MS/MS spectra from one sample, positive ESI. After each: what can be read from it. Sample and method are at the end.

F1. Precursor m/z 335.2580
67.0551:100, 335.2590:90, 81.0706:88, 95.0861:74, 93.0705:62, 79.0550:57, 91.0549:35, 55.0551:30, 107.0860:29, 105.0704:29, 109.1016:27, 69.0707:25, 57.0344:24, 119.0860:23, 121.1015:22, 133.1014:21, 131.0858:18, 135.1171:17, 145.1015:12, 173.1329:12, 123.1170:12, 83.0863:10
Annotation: A weak lead: MG 18:3, C21H36O4, [M+H-H2O]+. Collision energy 27.5.

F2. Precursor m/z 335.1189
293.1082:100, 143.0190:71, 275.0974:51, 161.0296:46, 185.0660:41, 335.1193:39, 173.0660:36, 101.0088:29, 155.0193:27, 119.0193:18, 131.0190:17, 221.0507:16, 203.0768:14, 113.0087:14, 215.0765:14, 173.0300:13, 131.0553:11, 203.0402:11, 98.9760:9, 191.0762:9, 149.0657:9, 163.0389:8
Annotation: Mass differences fit C2H2O to 293.1082, C2H4O2 to 275.0974, C5H8O4 to 203.0768, C6H10O5 to 173.0660. Collision energy 27.5.

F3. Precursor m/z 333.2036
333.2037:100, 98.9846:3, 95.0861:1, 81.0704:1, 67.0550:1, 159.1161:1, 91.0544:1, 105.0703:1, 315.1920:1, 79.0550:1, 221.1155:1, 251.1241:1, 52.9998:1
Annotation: Tentative composition C18H30NaO4+. Collision energy 27.5.

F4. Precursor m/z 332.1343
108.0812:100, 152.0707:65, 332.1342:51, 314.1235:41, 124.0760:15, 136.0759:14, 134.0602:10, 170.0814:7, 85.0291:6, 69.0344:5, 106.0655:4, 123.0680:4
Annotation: Mass differences fit H2O to 314.1235, C6H12O6 to 152.0707. Tentatively Pyridoxine + O-Hex, Cc1ncc(COC2OC(CO)C(O)C(O)C2O)c(CO)c1O or a related isomer (C14H21NO8, [M+H]+). Class: Pyridines and derivatives. Collision energy 27.5.
Chance of each structure for C14H21NO8 [M+H]+: Pyridoxine + O-Hex, Cc1ncc(COC2OC(CO)C(O)C(O)C2O)c(CO)c1O (24%); Cc1ncc(COCC2OC(O)C(O)C(O)C2O)c(CO)c1O (6%); Cc1ncc(COC2(CO)OC(CO)C(O)C2O)c(CO)c1O (4%); not listed (66%)

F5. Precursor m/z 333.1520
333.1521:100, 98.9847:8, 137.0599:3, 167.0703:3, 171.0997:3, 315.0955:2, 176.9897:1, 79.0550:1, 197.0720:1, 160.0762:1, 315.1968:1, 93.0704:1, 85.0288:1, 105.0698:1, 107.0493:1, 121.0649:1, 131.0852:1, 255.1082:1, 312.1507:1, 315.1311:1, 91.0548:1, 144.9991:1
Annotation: Mass differences fit C6H10O5 to 171.0997. Low-mass fragments fit 93.0704 C7H9+, 85.0288 C4H5O2+, 79.0550 C6H7+. Formula candidates: C13H26NaO8+, score 0.19. Collision energy 27.5.

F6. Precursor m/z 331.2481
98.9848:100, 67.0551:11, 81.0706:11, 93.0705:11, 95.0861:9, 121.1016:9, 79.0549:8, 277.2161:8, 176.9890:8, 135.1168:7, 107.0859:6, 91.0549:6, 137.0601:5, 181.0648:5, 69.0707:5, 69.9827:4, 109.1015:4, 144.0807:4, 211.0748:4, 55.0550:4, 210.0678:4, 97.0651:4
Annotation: Ion C18H35O5+, likely [M+H]+ of C18H34O5; structure open. Much of the strong signal is not assigned to this ion. Collision energy 27.5.

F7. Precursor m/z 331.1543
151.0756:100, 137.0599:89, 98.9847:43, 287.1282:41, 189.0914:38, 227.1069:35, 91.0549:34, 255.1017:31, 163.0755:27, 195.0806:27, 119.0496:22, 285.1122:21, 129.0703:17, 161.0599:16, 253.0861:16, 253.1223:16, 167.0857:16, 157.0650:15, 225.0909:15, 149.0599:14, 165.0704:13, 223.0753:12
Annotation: Mass differences fit C2H6O to 285.1122. Ion C19H23O5+, likely [M+H]+ of C19H22O5; structure open. Collision energy 27.5.

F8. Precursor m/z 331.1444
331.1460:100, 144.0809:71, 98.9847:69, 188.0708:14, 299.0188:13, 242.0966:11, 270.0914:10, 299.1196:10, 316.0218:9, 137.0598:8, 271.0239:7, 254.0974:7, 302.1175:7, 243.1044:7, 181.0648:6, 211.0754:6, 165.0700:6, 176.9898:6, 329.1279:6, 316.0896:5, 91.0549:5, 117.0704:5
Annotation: Mass differences fit CH4O to 299.1196. Low-mass fragments fit 144.0809 C10H10N+, 117.0704 C9H9+, 91.0549 C7H7+. Collision energy 27.5.

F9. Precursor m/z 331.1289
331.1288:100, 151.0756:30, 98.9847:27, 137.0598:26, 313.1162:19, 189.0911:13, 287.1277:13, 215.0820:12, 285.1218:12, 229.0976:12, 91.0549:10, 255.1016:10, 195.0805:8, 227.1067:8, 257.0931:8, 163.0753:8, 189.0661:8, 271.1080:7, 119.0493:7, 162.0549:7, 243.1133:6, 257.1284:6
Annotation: Mass differences fit C2H4O2 to 271.1080, C2H2O3 to 257.1284. Tentative composition C17H19N2O5+. Collision energy 27.5.

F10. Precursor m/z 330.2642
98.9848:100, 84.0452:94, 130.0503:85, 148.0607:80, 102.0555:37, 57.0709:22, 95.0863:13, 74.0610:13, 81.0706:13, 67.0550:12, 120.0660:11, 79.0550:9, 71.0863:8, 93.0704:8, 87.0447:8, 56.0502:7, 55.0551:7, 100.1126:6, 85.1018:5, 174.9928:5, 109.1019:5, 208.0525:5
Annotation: The ion is C18H36NO4+. Collision energy 27.5.

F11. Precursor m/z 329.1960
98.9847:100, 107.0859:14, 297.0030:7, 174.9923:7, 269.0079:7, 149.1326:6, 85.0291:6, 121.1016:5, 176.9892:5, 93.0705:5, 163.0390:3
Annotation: Tentative composition C17H29O6+. Much of the strong signal is not assigned to this ion. Collision energy 27.5.

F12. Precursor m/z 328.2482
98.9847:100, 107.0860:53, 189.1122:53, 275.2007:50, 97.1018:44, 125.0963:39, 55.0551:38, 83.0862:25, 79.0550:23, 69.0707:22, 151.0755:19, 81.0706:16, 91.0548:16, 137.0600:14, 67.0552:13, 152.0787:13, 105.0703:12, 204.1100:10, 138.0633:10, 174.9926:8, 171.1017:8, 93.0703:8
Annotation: The ion is C18H34NO4+. Collision energy 27.5.

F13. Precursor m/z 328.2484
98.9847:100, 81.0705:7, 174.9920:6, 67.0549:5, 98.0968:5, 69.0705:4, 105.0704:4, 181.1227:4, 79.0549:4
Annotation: Ion C18H34NO4+, likely [M+NH4]+ of C18H30O4; structure open. Much of the strong signal is not assigned to this ion. Collision energy 27.5.

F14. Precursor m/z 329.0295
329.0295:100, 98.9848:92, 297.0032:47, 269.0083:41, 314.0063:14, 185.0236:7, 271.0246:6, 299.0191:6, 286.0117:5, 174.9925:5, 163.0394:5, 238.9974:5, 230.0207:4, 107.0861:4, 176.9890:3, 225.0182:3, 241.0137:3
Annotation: Mass differences fit CH4O to 297.0032, C2H4O2 to 269.0083. The ion is C16H9O8+. Collision energy 27.5.

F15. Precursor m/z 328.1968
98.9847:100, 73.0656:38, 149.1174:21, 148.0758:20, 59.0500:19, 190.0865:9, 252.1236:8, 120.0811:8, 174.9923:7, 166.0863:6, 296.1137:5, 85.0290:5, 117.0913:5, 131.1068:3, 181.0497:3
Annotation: The ion is C13H30NO8+. Much of the strong signal is not assigned to this ion. Collision energy 27.5.

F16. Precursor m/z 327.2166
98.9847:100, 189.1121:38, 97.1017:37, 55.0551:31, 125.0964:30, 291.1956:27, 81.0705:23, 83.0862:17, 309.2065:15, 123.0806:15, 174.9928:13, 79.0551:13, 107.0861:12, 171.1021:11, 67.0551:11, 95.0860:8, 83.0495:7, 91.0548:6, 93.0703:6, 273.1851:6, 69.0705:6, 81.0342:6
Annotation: Mass differences fit H2O to 309.2065, 2 H2O to 291.1956. Ion C18H31O5+, likely [M+H]+ of C18H30O5; structure open. Collision energy 27.5.

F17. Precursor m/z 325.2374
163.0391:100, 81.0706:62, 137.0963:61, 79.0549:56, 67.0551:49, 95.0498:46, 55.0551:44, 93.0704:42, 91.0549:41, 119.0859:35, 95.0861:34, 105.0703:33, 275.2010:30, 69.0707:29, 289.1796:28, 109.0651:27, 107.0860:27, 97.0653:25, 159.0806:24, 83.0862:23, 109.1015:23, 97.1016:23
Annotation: Tentative composition C19H33O4+. The call may need more than this one scan. Collision energy 27.5.

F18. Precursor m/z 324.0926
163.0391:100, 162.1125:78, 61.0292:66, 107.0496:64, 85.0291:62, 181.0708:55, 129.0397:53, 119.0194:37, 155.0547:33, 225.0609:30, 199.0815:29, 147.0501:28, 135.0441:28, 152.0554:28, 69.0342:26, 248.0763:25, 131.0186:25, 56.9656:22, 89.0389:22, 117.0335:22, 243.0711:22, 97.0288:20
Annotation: Low-mass fragments fit 162.1125 C7H16NO3+, 107.0496 C7H7O+, 85.0291 C4H5O2+. Collision energy 27.5.

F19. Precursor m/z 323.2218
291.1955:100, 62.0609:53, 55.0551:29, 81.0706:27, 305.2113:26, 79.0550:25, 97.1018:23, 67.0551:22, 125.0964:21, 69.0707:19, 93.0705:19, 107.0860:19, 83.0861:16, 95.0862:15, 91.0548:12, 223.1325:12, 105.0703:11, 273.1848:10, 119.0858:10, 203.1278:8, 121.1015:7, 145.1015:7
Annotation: Mass differences fit H2O to 305.2113, CH4O to 291.1955. A weak lead: FA 18:4;O2 methyl ester, C19H30O4, [M+H]+. Collision energy 27.5.

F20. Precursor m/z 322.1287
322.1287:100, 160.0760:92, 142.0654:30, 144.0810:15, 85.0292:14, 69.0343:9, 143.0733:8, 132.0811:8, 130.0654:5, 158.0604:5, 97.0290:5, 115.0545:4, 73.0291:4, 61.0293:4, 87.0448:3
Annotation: Mass differences fit C6H10O5 to 160.0760, C6H12O6 to 142.0654. Ion C16H20NO6+, likely [M+H]+ of C16H19NO6; structure open. Collision energy 27.5.

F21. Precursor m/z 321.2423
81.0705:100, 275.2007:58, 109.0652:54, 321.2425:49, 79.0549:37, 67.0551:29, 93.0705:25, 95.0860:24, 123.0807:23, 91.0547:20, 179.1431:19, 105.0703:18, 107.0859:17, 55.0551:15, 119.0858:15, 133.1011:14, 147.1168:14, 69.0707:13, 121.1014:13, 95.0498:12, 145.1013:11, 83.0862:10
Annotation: Mass differences fit C2H6O to 275.2007. A weak lead: FA 18:4;O ethyl ester, C20H32O3, [M+H]+. Collision energy 27.5.

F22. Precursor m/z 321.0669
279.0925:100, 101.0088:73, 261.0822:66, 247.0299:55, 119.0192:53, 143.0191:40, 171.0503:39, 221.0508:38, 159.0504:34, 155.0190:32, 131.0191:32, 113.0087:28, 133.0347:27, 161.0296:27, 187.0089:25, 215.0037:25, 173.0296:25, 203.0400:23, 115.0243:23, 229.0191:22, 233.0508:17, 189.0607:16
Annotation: No confident match or formula. Collision energy 27.5.

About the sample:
Study organism: Nyssa sinensis
Acquired on: Q Exactive
Dataset: Reference metabolome of Nyssa sinensis, several tissues, redundant spectra removed
